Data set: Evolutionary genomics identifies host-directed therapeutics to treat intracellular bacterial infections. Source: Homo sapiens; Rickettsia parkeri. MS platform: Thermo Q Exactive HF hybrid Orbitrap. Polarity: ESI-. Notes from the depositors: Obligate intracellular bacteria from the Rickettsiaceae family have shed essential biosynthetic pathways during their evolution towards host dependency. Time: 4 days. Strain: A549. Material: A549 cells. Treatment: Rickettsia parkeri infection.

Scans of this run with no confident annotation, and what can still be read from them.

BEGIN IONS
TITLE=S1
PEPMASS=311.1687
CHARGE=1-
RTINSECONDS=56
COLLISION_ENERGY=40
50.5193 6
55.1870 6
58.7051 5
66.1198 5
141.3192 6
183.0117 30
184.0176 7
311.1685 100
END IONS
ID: [M-H]- of C17H28O3S; a weak lead is 4-undecan-3-ylbenzenesulfonic acid, CCCCCCCCC(CC)c1ccc(S(=O)(=O)O)cc1 or something close to it.

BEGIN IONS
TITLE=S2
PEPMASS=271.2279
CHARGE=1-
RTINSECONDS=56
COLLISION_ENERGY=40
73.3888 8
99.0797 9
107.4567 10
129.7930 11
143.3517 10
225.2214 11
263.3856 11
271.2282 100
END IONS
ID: Composition C16H31O3-; not identified further. A better scan would help confirm this.

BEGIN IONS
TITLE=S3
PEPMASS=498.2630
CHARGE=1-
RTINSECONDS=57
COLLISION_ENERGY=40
270.1624 35
301.2182 100
301.7776 62
301.8123 38
304.1676 32 C14H27NO4P-
414.6595 37
END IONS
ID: A weak lead: LPE 20:5, C25H42NO7P, [M-H]-. Estimated probability 0.61.

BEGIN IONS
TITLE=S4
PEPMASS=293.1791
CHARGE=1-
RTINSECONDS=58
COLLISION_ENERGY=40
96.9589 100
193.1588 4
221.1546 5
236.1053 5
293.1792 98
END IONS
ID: [M-H]- of C14H30O4S; a weak lead is Myristyl sulfate, CCCCCCCCCCCCCCOS(=O)(=O)O or something close to it.

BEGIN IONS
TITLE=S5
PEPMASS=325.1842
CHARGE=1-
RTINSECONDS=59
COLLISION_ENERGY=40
170.0034 2
183.0112 50 C8H7O3S-
325.1840 100 precursor
END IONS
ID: [M-H]- of C18H30O3S; a weak lead is 4-dodecan-6-ylbenzenesulfonic acid, CCCCCCC(CCCCC)c1ccc(S(=O)(=O)O)cc1 or something close to it. Estimated probability 0.52.
Structure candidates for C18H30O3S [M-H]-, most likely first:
4-dodecan-3-ylbenzenesulfonic acid, CCCCCCCCCC(CC)c1ccc(S(=O)(=O)O)cc1, p=0.30
4-dodecan-2-ylbenzenesulfonic acid, CCCCCCCCCCC(C)c1ccc(S(=O)(=O)O)cc1, p=0.09
4-dodecan-6-ylbenzenesulfonic acid, CCCCCCC(CCCCC)c1ccc(S(=O)(=O)O)cc1, p=0.03
4-(4,6,8-trimethylnonan-3-yl)benzenesulfonic acid, CCC(c1ccc(S(=O)(=O)O)cc1)C(C)CC(C)CC(C)C, p=0.03
not listed, p=0.55

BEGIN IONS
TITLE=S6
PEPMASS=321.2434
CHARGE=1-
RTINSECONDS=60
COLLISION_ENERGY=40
82.0768 14
221.1544 22 C14H21O2-
260.8717 14
301.7971 21
303.2332 29 C20H31O2-
321.2433 100 precursor
END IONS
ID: Ion C20H33O3-, likely [M-H]- of C20H34O3; structure open. Estimated probability 0.83.

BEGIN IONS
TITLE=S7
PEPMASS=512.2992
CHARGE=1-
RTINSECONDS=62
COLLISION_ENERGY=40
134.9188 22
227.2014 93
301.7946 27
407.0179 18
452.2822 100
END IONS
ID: Composition C23H47NO9P-; not identified further. A better scan would help confirm this.

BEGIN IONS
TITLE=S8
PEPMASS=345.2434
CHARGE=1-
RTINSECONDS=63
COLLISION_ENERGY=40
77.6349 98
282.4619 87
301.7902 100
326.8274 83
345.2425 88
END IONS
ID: Tentative composition C22H33O3-. A better scan would help confirm this. Much of the strong signal is not assigned to this ion.

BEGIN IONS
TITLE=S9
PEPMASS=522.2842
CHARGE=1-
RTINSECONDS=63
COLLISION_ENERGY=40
78.9577 41
104.0420 7
152.9947 100 C3H6O5P-
301.7680 14
301.8073 16
396.1959 7
435.2525 33 C21H40O7P-
506.3244 8
END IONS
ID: Probably LPS 18:1, C24H46NO9P, as [M-H]-. A better scan would help confirm this. Estimated probability 0.86.

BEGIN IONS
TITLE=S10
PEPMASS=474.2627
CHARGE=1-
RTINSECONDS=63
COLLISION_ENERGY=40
79.9329 10
233.9311 13
277.2175 100 C18H29O2-
287.7804 10
301.7982 15
END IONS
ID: Probably LPE 18:3, C23H42NO7P, as [M-H]-. Estimated probability 0.81.

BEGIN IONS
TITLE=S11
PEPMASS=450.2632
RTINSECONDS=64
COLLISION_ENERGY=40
51.4710 6
78.9580 6 O3P-
99.8290 7
253.2172 100 C16H29O2-
450.2635 8 precursor
END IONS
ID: Ion C21H41NO7P-, likely [M-H]- of C21H42NO7P; structure open. Estimated probability 0.99.

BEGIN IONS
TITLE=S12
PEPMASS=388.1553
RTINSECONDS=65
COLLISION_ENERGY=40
122.9738 6
164.0344 100 C8H6NO3-
301.7809 15
308.0899 6
388.1561 59 precursor
END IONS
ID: Tentative composition C24H22NO4-. A better scan would help confirm this. Estimated probability 0.88.

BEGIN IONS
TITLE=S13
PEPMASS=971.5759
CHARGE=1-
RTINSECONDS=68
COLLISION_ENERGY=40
301.7789 4
469.2518 7
485.2821 100 C29H42O4P-
END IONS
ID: Ion C58H85O8P2-, likely [2M-H]- of C29H43O4P; structure open. Another ion of the same compound would help confirm this. Estimated probability 0.83.

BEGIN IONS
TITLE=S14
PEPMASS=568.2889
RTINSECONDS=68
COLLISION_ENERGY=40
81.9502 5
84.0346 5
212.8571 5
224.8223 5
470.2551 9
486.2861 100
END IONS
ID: Tentative composition C25H47NO11P-. Another ion of the same compound would help confirm this.

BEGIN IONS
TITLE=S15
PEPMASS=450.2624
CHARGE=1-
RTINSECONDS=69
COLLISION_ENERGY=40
103.0932 4
161.1836 4
253.2173 100 C16H29O2-
301.7995 9
450.2650 9 precursor
END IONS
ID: Ion C21H41NO7P-, likely [M-H]- of C21H42NO7P; structure open. A better scan would help confirm this. Estimated probability 0.92.

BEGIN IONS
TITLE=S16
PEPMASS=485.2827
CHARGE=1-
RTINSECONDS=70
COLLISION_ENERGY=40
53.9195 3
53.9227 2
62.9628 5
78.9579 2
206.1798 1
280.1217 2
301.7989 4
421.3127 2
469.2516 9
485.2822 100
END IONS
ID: Tentative composition C29H42O4P-. A better scan would help confirm this.

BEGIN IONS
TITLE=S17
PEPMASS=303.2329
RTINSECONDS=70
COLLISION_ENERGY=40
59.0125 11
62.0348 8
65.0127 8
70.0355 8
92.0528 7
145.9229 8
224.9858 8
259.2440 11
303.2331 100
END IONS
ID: Tentative composition C20H31O2-. Possibly formed in the source.

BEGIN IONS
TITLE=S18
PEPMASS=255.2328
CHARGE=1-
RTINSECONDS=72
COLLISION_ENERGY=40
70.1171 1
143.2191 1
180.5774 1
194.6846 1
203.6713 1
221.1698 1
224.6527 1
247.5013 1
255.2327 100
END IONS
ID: Tentative composition C16H31O2-. A better scan would help confirm this.

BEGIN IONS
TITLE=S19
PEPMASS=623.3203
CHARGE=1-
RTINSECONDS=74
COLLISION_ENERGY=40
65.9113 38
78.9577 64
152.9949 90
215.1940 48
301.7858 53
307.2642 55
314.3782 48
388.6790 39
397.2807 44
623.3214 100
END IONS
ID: Tentative composition C29H52O12P-. A better scan would help confirm this.

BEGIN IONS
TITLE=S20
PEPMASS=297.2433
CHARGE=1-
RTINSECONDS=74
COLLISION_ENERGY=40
59.0126 2
183.0110 4
246.2104 1
251.2383 26 C17H31O-
279.2307 2
297.2433 100 precursor
END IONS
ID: Composition C18H33O3-; not identified further. A better scan would help confirm this. Estimated probability 0.98.

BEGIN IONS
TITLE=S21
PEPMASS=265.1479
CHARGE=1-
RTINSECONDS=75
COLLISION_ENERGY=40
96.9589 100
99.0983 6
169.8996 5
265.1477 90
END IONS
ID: Tentative composition C12H25O4S-.

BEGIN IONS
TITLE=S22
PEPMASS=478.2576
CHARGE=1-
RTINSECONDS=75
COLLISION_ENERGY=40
78.9579 10
129.8940 4
138.8633 5
140.0109 8 C2H7NO4P-
253.1866 5
253.2173 100 C16H29O2-
301.7780 4
301.8102 9
336.9328 6
478.2590 9 precursor
END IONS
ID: Ion C22H41NO8P-, likely [M-H]- of C22H42NO8P; structure open. A better scan would help confirm this. Estimated probability 0.75.
Structure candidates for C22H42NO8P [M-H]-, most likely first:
CCCCCCC=CCCCCCCCC(=O)OCCCOP(=O)(O)OCC(N)C(=O)O, p=0.26
CCCCCC=CCCCCCCCC(=O)NCCOP(=O)(O)OCC(O)COC(C)=O, p=0.03
not listed, p=0.71

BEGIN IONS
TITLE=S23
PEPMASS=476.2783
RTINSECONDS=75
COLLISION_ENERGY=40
55.9305 8
97.9063 8
107.9280 10
279.2326 100 C18H31O2-
301.7859 17
END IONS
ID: Probably LPE 18:2, C23H44NO7P, as [M-H]-. Estimated probability 0.81.

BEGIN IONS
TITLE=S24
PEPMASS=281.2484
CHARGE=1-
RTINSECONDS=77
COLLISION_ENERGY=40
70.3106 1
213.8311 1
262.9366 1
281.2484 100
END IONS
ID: Tentative composition C18H33O2-. A better scan would help confirm this.

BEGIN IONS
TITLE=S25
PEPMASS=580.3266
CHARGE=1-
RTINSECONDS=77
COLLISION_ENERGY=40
59.0129 35 C2H3O2-
78.9581 13 O3P-
253.2178 100 C16H29O2-
301.7763 27
301.8144 18
506.2886 50 C24H45NO8P-
END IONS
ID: Ion C27H51NO10P-, likely [M+HCOO]- of C26H50NO8P; structure open. Class: Glycerophospholipids. Estimated probability 0.86.

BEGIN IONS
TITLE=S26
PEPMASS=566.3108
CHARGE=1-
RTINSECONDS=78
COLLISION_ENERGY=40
78.9579 16
177.0790 12 C10H11NO2-•
253.2164 100 C16H29O2-
301.7832 17
506.2895 48 C24H45NO8P-
END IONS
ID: Ion C26H49NO10P-, likely [M+HCOO]- of C25H48NO8P; structure open. Estimated probability 0.96.
Structure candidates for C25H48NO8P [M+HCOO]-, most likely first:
CCCCCCC=CCCCCCCCC(=O)OCC(COP(=O)([O-])OCC[N+](C)(C)C)OC=O (in silico), p=0.06
CCCCCCC=CCCCCCCCC(=O)OC(COC=O)COP(=O)([O-])OCC[N+](C)(C)C (in silico), p=0.05
not listed, p=0.89

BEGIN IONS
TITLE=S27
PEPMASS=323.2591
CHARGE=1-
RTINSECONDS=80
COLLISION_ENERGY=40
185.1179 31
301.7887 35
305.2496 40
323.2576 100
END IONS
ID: Composition C20H35O3-; not identified further.

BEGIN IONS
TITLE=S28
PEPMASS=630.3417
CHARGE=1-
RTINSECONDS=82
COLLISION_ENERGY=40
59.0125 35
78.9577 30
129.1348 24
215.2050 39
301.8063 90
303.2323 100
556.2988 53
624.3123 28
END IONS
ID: A weak lead: PC 22:4, C30H52NO8P, [M+HCOO]-. Much of the strong signal is not assigned to this ion.

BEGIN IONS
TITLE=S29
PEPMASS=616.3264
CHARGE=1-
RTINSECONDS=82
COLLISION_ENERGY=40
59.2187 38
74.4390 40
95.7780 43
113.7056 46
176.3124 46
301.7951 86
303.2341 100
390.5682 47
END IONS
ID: Tentative composition C30H51NO10P-. A better scan would help confirm this. Much of the strong signal is not assigned to this ion.

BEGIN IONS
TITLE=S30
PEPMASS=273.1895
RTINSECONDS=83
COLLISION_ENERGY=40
198.0532 3
201.1458 4
201.1675 100 C12H25S-
273.1899 5 precursor
END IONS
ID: Ion C15H29O2S-, likely [M-H]- of C15H30O2S; structure open. Estimated probability 0.71.
Structure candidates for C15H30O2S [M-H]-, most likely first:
3-dodecylsulfanylpropanoic acid, CCCCCCCCCCCCSCCC(=O)O, p=0.39
not listed, p=0.61
